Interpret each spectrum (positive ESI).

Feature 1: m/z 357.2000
- ++++ 50-100%: 88.076 [C4H10NO+]; 214.108 [C10H16NO4+]; 232.118 [C10H18NO5+]
- +++ 15-50%: 70.066 [C4H8N+]; 86.060 [C4H8NO+]; 126.091 [C7H12NO+]; 128.071 [C6H10NO2+]; 146.081 [C6H12NO3+]; 172.061 [C7H10NO4+]
- ++ 4-15%: 83.086 [C6H11+]; 94.065 [C6H8N+]; 112.076 [C6H10NO+]; 127.063; 145.074; 154.086 [C8H12NO2+]; 196.097 [C10H14NO3+]; 212.129 [C11H18NO3+]; 215.111
Annotation: Best ion formula, uncertain: C17H29N2O6+. This scan alone may not settle the call. Retention 2.1 min.

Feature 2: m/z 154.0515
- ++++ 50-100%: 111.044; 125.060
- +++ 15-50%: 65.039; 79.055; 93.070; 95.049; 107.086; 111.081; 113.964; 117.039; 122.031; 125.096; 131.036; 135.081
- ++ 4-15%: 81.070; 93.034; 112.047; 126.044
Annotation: Low-mass fragments fit 111.044 C6H7O2+, 93.034 C6H5O+, 79.055 C6H7+, 65.039 C5H5+. No formula scored well. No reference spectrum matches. Retention 2.1 min.

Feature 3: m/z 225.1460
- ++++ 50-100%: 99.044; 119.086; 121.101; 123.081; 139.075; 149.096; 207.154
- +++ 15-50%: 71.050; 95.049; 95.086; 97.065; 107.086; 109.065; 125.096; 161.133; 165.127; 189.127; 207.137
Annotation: Low-mass fragments fit 71.050 C4H7O+. Candidate ion formulas, none certain: C11H22NaO3+ (score 0.11, explains 81%). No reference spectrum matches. Retention 2.1 min.

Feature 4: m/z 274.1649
- ++++ 50-100%: 114.055 [C5H8NO2+]; 142.050 [C6H8NO3+]; 156.011; 158.007; 160.061 [C6H10NO4+]; 174.076 [C7H12NO4+]; 216.160 [C11H22NO3+ (loss of C2H2O2)]
- +++ 15-50%: 70.065 [C4H8N+]; 87.044 [C4H7O2+]; 92.050 [C6H6N+]; 108.044 [C6H6NO+]; 112.076 [C6H10NO+]; 128.071 [C6H10NO2+]; 157.015; 159.010; 202.144 [C10H20NO3+ (loss of C3H4O2)]; 228.160 [C12H22NO3+ (loss of CH2O2)]; 274.165 [C13H24NO5+ precursor]
Annotation: Best ion formula, uncertain: C13H24NO5+. Retention 2.1 min.

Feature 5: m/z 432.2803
- ++++ 50-100%: 89.060 [C4H9O2+ from *CCOCCO]; 133.086
- +++ 15-50%: 177.112 [C8H17O4+ from *CCOCCOCCOCCO]
- ++ 4-15%: 87.044 [C4H7O2+]; 172.061 [C7H10NO4+]; 415.254 [C18H39O10+ (loss of NH3)]
- + 0-4%: 70.066; 86.097; 107.070; 131.071; 134.089; 175.096; 221.139; 239.149; 269.187; 283.175; 327.201; 371.228
Annotation: Likely Nonaethylene glycol, OCCOCCOCCOCCOCCOCCOCCOCCOCCO (C18H38O10, [M+NH4]+). Class: Organooxygen compounds. Retention 2.1 min.
Structure candidates for C18H38O10 [M+NH4]+, most likely first: Nonaethylene glycol, OCCOCCOCCOCCOCCOCCOCCOCCOCCO 88%; other 12%

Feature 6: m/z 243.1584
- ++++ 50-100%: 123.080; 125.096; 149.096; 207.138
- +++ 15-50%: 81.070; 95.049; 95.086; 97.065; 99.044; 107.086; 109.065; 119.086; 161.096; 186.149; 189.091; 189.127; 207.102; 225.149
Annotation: Losses from the precursor: H2O to 225.149, 2 H2O to 207.138, 3 H2O to 189.127. Low-mass fragments fit 107.086 C8H11+, 97.065 C6H9O+, 95.086 C7H11+, 95.049 C6H7O+, 81.070 C6H9+. No formula scored well. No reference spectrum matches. Retention 2.1 min.

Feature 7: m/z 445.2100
- ++++ 50-100%: 265.143 [C15H21O4+]; 283.165
- +++ 15-50%: 193.086 [C11H13O3+]; 247.132 [C15H19O3+]
- ++ 4-15%: 70.066; 85.028 [C4H5O2+]; 86.097; 95.049 [C6H7O+]; 111.044 [C6H7O2+]; 145.101 [C11H13+]; 159.081 [C11H11O+]; 159.117 [C12H15+]; 175.076 [C11H11O2+]; 187.111 [C13H15O+]; 199.111 [C14H15O+]; 211.111 [C15H15O+]; 217.123 [C14H17O2+]; 229.122 [C15H17O2+]
Annotation: Likely dihydrophaseic acid 4-O-glucoside, CC(C=CC1(O)C2(C)COC1(C)CC(OC1OC(CO)C(O)C(O)C1O)C2)=CC(=O)O or a close isomer (C21H32O10, [M+H]+). Class: Prenol lipids. Retention 2.1 min.
Structure candidates for C21H32O10 [M+H]+, most likely first: dihydrophaseic acid 4-O-glucoside, CC(C=CC1(O)C2(C)COC1(C)CC(OC1OC(CO)C(O)C(O)C1O)C2)=CC(=O)O 72%; other 28%

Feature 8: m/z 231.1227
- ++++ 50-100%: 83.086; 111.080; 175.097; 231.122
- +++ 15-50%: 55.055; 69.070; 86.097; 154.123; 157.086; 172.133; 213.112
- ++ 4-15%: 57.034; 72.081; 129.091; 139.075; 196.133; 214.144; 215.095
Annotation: Losses from the precursor: H2O to 213.112, C6H10O5 to 69.070. Low-mass fragments fit 157.086 C8H13O3+, 86.097 C5H12N+, 83.086 C6H11+, 72.081 C4H10N+, 69.070 C5H9+, 57.034 C3H5O+, 55.055 C4H7+. Possible markers: 86.097 (leucine or isoleucine immonium). No formula scored well. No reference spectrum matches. Retention 2.1 min.

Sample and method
Source: Homo sapiens
Acquired on: Q Exactive
Preparation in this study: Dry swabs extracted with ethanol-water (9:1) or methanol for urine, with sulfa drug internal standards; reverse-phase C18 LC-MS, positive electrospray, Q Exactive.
Material: feces
Clinical group: healthy
Extract: ethanol-water (9:1)
Method: C18 positive ESI, Q Exactive
Dataset: Amerindians UrbanizationGradient
Accession: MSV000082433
